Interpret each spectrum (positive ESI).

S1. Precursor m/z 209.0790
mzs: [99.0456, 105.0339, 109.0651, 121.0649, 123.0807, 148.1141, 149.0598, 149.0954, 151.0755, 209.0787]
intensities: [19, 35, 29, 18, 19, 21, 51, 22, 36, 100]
assignment: [null, "C7H5O+ (loss of C2H9NaO3)", "C7H9O+ (loss of C2H5NaO3)", "C8H9O+ (loss of CH5NaO3)", null, null, "C9H9O2+ (loss of H5NaO2)", null, "C9H11O2+ (loss of H3NaO2)", "precursor"]
Best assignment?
Ion formula probably C9H14NaO4+. A better scan would help confirm this. Observed at 1.2 min.

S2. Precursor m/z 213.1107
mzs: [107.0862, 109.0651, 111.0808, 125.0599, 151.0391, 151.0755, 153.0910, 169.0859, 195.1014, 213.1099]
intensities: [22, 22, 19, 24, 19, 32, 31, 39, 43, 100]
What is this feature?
Ion formula probably C9H18NaO4+. This spectrum alone may not be enough to confirm it. Observed at 1.2 min.

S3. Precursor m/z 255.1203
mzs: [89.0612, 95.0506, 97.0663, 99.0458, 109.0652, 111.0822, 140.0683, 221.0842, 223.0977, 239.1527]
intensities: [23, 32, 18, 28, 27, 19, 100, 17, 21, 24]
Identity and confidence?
No confident match or formula. Observed at 1.2 min.

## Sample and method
Listed for the study as a whole: Homo sapiens, environmental samples
Instrument: Orbitrap (Q-Exactive)
Preparation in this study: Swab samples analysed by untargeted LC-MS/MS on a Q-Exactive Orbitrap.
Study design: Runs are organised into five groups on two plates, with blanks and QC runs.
Material: swab
Repository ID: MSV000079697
